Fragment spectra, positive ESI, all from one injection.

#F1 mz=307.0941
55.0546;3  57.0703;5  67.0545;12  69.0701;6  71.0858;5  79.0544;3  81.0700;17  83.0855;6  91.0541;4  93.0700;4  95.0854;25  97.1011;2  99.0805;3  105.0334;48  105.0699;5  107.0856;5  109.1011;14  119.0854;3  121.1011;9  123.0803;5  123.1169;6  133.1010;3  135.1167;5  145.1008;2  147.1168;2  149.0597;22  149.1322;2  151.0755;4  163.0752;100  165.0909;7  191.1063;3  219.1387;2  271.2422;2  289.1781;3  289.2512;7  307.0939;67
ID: C17H16NaO4+; most likely C17H16O4 as [M+Na]+. No structure assigned. tR 6.3 min.
Possible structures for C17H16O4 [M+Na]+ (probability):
  CC(COC(=O)c1ccccc1)OC(=O)c1ccccc1 (0.47)
  3-benzoyloxypropyl benzoate, O=C(OCCCOC(=O)c1ccccc1)c1ccccc1 (0.14)
  something else (0.39)

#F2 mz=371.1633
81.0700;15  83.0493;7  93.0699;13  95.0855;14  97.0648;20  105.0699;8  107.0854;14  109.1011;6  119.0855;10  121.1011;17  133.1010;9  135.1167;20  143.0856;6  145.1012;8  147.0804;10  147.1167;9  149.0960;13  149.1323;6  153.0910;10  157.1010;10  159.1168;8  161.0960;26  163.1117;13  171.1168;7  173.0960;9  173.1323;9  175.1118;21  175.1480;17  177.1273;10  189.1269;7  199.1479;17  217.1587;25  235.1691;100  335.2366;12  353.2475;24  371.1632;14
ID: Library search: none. Tentative formulas, best first: C17H27N2O5S+ 0.41. Fragments with one fitting formula: 135.1167 C10H15+, 121.1011 C9H13+, 97.0648 C6H9O+. tR 6.3 min.

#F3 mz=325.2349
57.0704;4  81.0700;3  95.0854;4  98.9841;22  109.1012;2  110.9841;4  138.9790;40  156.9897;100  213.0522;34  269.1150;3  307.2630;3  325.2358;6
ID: Tentative composition C17H34NaO4+. tR 6.3 min.

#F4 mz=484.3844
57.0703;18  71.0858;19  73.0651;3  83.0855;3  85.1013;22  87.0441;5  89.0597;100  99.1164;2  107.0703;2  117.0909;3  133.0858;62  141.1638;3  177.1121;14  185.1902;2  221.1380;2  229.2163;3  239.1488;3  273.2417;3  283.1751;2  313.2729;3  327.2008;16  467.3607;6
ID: [M+NH4]+ of C24H50O8; a weak lead is CCCCCCCCCCOCCOCCOCCOCCOCCOCCOCCO or something close to it. Class: Organooxygen compounds. tR 6.3 min.
Possible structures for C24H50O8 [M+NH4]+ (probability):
  CCCCCCCCCCOCCOCCOCCOCCOCCOCCOCCO (0.68)
  something else (0.32)

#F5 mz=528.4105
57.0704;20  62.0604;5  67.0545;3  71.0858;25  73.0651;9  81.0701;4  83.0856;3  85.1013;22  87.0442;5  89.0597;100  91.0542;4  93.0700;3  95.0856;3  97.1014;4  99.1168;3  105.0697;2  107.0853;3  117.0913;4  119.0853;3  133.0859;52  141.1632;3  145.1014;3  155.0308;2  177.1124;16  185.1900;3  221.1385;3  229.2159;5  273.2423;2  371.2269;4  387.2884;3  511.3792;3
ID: Likely CCCCCCCCCCOCCOCCOCCOCCOCCOCCOCCOCCO or a close isomer (C26H54O9, [M+NH4]+). Class: Organooxygen compounds. tR 6.3 min.
Possible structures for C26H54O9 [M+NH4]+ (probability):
  CCCCCCCCCCOCCOCCOCCOCCOCCOCCOCCOCCO (0.70)
  something else (0.30)

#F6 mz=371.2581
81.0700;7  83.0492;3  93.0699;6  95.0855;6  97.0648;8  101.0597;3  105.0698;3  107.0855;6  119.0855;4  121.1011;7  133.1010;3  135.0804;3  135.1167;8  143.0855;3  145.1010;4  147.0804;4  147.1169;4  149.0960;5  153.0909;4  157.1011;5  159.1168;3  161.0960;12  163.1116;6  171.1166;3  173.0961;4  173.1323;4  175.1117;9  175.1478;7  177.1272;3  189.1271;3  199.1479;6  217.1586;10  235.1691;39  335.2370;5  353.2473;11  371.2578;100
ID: Fragment formulas: 353.2473 C24H33O2+, 235.1691 C15H23O2+, 217.1586 C15H21O+, 161.0960 C11H13O+. Likely 3-oxochola-4,6-dien-24-oate, CC(CCC(=O)O)C1CCC2C3C=CC4=CC(=O)CCC4(C)C3CCC12C (C24H34O3, [M+H]+). Class: Steroids and steroid derivatives. tR 6.3 min.
Possible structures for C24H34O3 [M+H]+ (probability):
  3-oxochola-4,6-dien-24-oate, CC(CCC(=O)O)C1CCC2C3C=CC4=CC(=O)CCC4(C)C3CCC12C (0.86)
  C=CCC1CC2=CC(=O)CCC2(C)C2CCC3(C)C(CC(=O)O)CCC3C12 (0.03)
  something else (0.11)

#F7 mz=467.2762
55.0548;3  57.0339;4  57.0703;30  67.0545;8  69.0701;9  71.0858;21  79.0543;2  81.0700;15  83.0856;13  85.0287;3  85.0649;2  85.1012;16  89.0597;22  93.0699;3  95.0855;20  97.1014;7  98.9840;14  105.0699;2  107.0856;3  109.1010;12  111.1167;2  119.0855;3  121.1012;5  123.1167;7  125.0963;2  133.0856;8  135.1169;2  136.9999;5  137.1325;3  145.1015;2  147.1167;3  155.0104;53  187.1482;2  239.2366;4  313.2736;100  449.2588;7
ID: Tentative composition C22H44O8P+. tR 6.3 min.

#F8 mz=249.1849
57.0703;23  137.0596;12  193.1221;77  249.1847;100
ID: Likely 3',5'-Bis(tert-butyl)-4'-hydroxyacetophenone, CC(=O)c1cc(C(C)(C)C)c(O)c(C(C)(C)C)c1 (C16H24O2, [M+H]+). tR 6.3 min.
Possible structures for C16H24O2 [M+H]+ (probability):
  3',5'-Bis(tert-butyl)-4'-hydroxyacetophenone, CC(=O)c1cc(C(C)(C)C)c(O)c(C(C)(C)C)c1 (0.76)
  1-(3,5-ditert-butyl-2-hydroxyphenyl)ethanone, CC(=O)c1cc(C(C)(C)C)cc(C(C)(C)C)c1O (0.03)
  7-tert-butyl-2,2,8-trimethyl-3,4-dihydrochromen-6-ol, Cc1c2c(cc(O)c1C(C)(C)C)CCC(C)(C)O2 (0.03)
  something else (0.18)

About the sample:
Source given for the study: environmental samples
Acquired on: Q Exactive
Preparation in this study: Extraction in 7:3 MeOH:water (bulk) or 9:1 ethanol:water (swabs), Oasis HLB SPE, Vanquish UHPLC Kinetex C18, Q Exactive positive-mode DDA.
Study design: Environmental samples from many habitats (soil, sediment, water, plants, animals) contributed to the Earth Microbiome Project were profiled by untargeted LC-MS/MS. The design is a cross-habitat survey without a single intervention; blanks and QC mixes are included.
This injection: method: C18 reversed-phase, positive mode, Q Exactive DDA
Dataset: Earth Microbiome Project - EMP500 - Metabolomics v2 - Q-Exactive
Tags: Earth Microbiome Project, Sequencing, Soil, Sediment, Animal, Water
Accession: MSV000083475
